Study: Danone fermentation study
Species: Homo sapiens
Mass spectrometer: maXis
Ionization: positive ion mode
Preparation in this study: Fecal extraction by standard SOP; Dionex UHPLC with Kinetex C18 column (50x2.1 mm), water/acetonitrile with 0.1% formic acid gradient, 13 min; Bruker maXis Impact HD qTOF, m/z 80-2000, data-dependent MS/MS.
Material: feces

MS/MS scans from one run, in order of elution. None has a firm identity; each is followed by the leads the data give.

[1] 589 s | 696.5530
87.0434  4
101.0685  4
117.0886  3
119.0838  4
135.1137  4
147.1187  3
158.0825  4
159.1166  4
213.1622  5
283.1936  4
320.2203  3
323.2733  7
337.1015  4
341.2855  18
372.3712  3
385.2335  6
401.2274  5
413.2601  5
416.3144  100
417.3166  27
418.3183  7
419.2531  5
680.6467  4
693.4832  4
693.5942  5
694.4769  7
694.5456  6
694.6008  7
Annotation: Tentative composition C44H74NO5+. A better scan would help confirm this. Estimated probability 0.87.
Peaks:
- 323.2733 = C24H35+
- 416.3144 = C26H42NO3+
Chance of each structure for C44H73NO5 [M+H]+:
- CCCCCC=CCC=CCCCCCCCC(=O)OC1CCC2(C)C(CCC3C2CCC2(C)C(C(C)CCC(=O)NCC(=O)O)CCC32)C1: 0.17
- something else: 0.83

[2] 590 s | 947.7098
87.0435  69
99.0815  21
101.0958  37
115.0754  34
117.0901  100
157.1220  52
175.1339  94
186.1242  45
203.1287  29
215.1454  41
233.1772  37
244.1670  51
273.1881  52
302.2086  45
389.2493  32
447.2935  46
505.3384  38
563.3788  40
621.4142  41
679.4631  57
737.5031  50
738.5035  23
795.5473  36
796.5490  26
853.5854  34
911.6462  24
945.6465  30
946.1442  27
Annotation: By mass alone: 115.0754 C6H11O2+, 87.0435 C4H7O2+.

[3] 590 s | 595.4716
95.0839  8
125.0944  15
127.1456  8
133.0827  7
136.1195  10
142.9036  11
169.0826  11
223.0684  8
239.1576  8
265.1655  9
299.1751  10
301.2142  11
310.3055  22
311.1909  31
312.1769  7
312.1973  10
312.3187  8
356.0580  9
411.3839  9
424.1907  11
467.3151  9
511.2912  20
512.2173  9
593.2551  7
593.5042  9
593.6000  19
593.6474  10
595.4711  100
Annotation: Tentative composition C39H63O4+. A better scan would help confirm this. Some main peaks are unassigned, so the spectrum may be mixed.

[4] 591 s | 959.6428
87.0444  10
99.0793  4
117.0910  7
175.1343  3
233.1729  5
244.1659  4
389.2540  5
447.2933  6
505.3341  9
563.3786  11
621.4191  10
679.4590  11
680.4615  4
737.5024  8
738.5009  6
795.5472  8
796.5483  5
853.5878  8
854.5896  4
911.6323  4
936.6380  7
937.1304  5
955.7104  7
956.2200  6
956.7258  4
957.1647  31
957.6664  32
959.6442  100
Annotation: By mass alone: 117.0910 C6H13O2+, 87.0444 C4H7O2+.

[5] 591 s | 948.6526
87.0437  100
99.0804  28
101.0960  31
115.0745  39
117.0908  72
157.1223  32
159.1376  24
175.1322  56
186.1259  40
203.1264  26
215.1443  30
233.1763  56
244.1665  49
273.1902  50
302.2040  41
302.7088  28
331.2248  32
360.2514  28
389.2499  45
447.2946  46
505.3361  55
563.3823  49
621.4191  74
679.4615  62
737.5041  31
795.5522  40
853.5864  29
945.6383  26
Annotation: By mass alone: 157.1223 C9H17O2+, 87.0437 C4H7O2+.

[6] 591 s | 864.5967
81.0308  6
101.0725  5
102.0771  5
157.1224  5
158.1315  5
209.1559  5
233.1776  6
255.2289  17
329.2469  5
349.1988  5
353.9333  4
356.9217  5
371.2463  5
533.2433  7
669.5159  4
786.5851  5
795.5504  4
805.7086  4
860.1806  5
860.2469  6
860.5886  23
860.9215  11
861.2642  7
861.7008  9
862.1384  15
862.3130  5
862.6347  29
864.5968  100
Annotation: By mass alone: 157.1224 C9H17O2+.

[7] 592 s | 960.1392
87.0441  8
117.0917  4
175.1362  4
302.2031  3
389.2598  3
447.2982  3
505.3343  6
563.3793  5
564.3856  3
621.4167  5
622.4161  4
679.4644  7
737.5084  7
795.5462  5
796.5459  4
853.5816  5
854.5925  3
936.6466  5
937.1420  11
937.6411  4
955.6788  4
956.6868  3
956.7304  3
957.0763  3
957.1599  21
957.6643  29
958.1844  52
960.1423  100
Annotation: By mass alone: 117.0917 C6H13O2+, 87.0441 C4H7O2+.

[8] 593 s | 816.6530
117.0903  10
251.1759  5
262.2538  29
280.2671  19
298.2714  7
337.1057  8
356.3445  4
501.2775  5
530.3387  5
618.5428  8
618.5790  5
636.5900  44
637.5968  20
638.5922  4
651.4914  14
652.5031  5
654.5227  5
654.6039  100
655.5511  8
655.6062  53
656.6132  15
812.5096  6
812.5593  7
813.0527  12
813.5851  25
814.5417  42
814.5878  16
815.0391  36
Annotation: Tentatively the lipid HexCer 40:1;O4 (C46H89NO10, [M+H]+). Estimated probability 0.50.
Peaks:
- 117.0903 = C6H13O2+
- 262.2538 = C18H32N+
- 618.5790 = C40H76NO3+ loss of C6H14O7
- 636.5900 = C40H78NO4+ loss of C6H12O6
- 654.6039 = C40H80NO5+ loss of C6H10O5
- 655.5511 = C39H75O7+ loss of C7H15NO3

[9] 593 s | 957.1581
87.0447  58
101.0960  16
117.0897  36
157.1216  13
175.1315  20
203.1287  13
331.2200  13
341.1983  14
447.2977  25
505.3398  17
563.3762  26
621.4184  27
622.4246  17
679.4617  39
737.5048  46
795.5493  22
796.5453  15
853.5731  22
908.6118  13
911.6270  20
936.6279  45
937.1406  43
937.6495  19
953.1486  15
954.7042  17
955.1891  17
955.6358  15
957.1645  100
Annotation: By mass alone: 101.0960 C6H13O+, 87.0447 C4H7O2+.

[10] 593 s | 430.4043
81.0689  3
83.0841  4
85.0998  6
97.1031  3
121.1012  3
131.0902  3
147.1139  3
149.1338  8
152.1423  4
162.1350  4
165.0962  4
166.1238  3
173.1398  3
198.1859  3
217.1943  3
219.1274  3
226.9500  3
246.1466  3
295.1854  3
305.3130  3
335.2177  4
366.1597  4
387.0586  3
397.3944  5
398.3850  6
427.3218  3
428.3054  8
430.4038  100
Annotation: Tentative composition C29H52NO+. A better scan would help confirm this.

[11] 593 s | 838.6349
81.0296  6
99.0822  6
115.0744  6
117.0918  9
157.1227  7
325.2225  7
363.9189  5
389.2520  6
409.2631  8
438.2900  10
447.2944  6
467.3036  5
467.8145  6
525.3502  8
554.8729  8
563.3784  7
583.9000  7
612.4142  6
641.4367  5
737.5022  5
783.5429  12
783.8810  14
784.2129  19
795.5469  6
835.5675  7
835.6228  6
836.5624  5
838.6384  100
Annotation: Tentative composition C46H89NNaO10+. Another ion of the same compound would help confirm this.

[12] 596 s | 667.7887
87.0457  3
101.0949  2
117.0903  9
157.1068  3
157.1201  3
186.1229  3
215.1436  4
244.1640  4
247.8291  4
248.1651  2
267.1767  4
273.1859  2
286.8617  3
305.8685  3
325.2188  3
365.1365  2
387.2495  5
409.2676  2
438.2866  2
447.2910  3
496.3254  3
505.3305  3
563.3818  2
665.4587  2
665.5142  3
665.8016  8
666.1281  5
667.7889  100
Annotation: Reads as inorganic or metal-containing ion. A better scan would help confirm this. Estimated probability 0.78.

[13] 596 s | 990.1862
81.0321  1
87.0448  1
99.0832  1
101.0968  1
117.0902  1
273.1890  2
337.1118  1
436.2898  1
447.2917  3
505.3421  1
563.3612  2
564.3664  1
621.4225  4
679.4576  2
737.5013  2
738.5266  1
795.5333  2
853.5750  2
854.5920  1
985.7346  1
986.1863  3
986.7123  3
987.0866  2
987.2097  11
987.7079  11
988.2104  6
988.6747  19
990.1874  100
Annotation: By mass alone: 101.0968 C6H13O+, 87.0448 C4H7O2+.

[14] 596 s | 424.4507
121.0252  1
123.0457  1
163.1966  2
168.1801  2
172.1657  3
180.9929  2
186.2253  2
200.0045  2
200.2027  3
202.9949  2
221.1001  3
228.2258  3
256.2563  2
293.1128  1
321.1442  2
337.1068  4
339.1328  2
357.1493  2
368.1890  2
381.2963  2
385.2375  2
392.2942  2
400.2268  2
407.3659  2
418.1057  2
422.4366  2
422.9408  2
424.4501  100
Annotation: Tentative composition C28H58NO+. A better scan would help confirm this.

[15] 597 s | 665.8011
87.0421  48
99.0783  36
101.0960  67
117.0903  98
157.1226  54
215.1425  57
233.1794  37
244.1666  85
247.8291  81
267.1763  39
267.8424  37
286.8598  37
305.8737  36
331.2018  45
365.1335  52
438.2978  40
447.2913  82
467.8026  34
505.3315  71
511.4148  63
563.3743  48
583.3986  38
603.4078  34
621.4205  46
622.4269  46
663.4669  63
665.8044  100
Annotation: Reads as inorganic or metal-containing ion. A better scan would help confirm this. Estimated probability 0.78.
